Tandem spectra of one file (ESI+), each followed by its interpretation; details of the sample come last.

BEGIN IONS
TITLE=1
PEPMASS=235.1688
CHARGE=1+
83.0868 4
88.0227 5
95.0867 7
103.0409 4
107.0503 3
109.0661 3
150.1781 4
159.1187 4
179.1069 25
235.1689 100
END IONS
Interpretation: The ion is C15H23O2+. Retention time: 12 s.

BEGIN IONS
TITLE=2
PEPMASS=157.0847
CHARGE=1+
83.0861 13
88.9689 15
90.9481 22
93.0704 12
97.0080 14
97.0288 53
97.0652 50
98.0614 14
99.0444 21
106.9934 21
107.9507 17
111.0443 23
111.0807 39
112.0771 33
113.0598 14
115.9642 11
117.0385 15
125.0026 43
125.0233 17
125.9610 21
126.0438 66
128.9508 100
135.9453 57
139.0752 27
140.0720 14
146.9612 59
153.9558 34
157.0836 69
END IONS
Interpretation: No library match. No confident formula. Mass differences fit H2O to 139.0752, CH5N to 126.0438, CH2O2 to 111.0807. Low-mass fragments fit 111.0807 C7H11O+, 111.0443 C6H7O2+, 99.0444 C5H7O2+, 97.0652 C6H9O+, 97.0288 C5H5O2+, 93.0704 C7H9+, 83.0861 C6H11+. Retention time: 37 s.

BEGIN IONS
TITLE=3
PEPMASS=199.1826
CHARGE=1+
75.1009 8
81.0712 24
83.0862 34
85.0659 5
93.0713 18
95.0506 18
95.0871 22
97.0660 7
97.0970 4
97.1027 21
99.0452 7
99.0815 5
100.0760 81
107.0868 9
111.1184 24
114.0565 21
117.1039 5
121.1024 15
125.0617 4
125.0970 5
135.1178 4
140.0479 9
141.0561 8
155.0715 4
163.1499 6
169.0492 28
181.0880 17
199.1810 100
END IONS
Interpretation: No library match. No confident formula. Low-mass fragments fit 125.0970 C8H13O+, 100.0760 C5H10NO+, 99.0815 C6H11O+, 83.0862 C6H11+. Retention time: 27 s.

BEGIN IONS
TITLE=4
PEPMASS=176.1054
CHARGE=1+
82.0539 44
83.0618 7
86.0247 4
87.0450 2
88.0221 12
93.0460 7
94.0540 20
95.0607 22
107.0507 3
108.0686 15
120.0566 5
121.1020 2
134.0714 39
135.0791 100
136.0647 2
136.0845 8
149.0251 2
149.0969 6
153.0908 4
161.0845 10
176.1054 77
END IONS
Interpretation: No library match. No confident formula. Low-mass fragments fit 134.0714 C7H8N3+. Retention time: 15 s.

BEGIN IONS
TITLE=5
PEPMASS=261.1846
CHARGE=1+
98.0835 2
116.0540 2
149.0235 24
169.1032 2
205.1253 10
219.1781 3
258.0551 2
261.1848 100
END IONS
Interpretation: Best ion formula, uncertain: C17H25O2+. The call may need more than this one scan. Retention time: 29 s.

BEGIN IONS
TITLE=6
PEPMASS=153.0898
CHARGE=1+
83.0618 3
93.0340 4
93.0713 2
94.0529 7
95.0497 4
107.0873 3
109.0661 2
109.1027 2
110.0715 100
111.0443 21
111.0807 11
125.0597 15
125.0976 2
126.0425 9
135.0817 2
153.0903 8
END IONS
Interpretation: Likely formula C9H12O2 ([M+H]+, ion C9H13O2+). Retention time: 23 s.

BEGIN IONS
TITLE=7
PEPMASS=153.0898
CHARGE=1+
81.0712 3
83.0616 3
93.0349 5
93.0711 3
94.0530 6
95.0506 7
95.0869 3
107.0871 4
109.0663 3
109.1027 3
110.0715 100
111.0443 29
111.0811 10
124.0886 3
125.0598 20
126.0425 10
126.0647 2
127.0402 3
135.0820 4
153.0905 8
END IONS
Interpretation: Likely formula C9H12O2 ([M+H]+, ion C9H13O2+). Retention time: 28 s.

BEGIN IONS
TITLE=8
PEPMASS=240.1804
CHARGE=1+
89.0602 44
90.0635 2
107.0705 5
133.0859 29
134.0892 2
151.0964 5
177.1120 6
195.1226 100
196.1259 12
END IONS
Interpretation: [M+NH4]+ of C10H22O5, probably 3,6,9,12-Tetraoxatetradecan-1-ol, CCOCCOCCOCCOCCO. Estimated probability 0.73. Retention time: 33 s.
Peak assignments: 195.1226 C8H19O5+ (loss of C2H7N); 177.1120 C8H17O4+ (loss of C2H9NO); 151.0964 C6H15O4+ (piece *OCCOCCOCCO); 107.0705 C4H11O3+ (piece *OCCOCCO); 89.0602 C4H9O2+
Possible structures for C10H22O5 [M+NH4]+ (probability): 3,6,9,12-Tetraoxatetradecan-1-ol, CCOCCOCCOCCOCCO: 0.73; not listed: 0.27

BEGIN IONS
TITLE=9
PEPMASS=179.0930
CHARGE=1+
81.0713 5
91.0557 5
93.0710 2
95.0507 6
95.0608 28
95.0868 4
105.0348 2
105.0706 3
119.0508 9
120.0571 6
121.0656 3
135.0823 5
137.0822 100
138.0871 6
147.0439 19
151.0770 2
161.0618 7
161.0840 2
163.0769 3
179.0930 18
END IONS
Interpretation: Best ion formula, uncertain: C8H11N4O+. This scan alone may not settle the call. Estimated probability 0.78. Retention time: 19 s.
Peak assignments: 179.0930 precursor; 137.0822 C6H9N4+ (loss of C2H2O); 95.0608 C5H7N2+ (loss of C3H4N2O)

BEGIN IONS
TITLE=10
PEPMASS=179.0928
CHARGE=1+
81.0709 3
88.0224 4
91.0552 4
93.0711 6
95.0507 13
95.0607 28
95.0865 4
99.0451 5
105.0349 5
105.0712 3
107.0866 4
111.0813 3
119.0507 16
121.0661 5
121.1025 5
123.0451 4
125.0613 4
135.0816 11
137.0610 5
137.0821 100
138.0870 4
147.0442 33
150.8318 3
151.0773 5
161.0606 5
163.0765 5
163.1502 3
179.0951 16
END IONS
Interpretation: Best ion formula, uncertain: C8H11N4O+. This scan alone may not settle the call. Estimated probability 0.78. Retention time: 24 s.
Peak assignments: 179.0951 precursor; 137.0821 C6H9N4+ (loss of C2H2O); 95.0607 C5H7N2+ (loss of C3H4N2O)

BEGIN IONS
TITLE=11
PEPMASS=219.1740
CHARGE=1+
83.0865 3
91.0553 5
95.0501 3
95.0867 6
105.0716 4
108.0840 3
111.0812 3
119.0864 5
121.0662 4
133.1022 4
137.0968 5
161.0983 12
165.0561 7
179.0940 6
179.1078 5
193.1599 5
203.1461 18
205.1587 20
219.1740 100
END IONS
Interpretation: Best ion formula, uncertain: C15H23O+. Retention time: 16 s.

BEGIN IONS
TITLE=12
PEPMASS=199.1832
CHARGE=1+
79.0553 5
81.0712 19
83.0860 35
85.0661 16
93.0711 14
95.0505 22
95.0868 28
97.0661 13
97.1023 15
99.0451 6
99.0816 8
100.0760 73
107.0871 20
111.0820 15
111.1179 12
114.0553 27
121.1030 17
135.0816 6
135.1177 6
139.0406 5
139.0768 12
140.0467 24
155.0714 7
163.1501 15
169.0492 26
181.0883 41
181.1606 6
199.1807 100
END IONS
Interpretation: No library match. No confident formula. Retention time: 11 s.

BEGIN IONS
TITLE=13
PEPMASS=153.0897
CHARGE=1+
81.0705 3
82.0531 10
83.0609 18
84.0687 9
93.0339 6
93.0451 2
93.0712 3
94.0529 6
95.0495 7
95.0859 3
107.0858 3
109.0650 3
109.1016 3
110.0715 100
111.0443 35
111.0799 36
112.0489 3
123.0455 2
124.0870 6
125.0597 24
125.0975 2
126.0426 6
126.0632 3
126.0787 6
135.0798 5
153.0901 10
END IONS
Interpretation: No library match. No confident formula. Mass differences fit C2H4 to 125.0597, C2H2O to 111.0799. Low-mass fragments fit 111.0443 C6H7O2+, 95.0495 C6H7O+, 93.0339 C6H5O+, 83.0609 C4H7N2+. Retention time: 12 s.

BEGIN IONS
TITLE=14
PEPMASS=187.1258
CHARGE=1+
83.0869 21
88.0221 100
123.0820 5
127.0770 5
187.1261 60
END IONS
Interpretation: Tentatively 3-cyclohexyl-1,1-dimethylthiourea, CN(C)C(=S)NC1CCCCC1 (C9H18N2S, [M+H]+). Estimated probability 0.65. Retention time: 26 s.
Peak assignments: 187.1261 precursor; 88.0221 C3H6NS+ (loss of C6H13N)
Possible structures for C9H18N2S [M+H]+ (probability): 3-cyclohexyl-1,1-dimethylthiourea, CN(C)C(=S)NC1CCCCC1: 0.65; not listed: 0.35

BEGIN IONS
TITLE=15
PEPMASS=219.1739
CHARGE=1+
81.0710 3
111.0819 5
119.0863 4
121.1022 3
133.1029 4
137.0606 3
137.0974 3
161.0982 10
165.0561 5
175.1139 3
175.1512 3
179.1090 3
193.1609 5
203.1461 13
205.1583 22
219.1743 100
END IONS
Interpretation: Best ion formula, uncertain: C15H23O+. Retention time: 22 s.

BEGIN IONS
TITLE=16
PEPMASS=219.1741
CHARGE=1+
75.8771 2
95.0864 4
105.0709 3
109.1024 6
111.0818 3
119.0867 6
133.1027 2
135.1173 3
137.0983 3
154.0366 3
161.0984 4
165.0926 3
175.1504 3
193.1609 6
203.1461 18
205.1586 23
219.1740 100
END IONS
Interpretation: Best ion formula, uncertain: C15H23O+. Retention time: 27 s.

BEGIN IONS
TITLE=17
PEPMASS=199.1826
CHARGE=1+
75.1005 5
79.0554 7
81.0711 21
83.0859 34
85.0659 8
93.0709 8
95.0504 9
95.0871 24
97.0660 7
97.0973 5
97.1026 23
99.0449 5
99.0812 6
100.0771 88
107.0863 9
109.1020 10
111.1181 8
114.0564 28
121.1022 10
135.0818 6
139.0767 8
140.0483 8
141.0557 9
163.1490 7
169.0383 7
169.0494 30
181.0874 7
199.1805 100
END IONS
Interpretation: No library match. No confident formula. Low-mass fragments fit 109.1020 C8H13+, 99.0812 C6H11O+, 83.0859 C6H11+. Retention time: 22 s.

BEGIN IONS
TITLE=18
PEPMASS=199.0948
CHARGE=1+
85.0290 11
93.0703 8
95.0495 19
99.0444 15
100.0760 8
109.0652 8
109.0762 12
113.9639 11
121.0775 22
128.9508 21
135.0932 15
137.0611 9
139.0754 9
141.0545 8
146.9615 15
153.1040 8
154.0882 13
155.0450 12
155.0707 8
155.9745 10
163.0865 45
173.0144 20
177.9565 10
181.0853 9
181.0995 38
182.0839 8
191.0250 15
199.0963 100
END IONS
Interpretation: Best ion formula, uncertain: C10H15O4+. Much of the strong signal is not assigned to this ion. Retention time: 32 s.

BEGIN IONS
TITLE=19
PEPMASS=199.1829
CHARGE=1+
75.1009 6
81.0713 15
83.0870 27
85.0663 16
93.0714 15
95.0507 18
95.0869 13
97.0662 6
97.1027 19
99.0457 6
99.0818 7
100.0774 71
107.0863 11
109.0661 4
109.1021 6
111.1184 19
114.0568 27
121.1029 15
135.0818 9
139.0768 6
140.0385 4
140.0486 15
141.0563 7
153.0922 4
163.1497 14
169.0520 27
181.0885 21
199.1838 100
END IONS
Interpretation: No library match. No confident formula. Low-mass fragments fit 109.1021 C8H13+. Retention time: 17 s.

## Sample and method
Source given for the study: environmental samples
Instrument: Q Exactive
Extract: 50% ethanol swab
Setting: roommates apartment
Material: surface swab
Title: MS Human Habitat Group 4
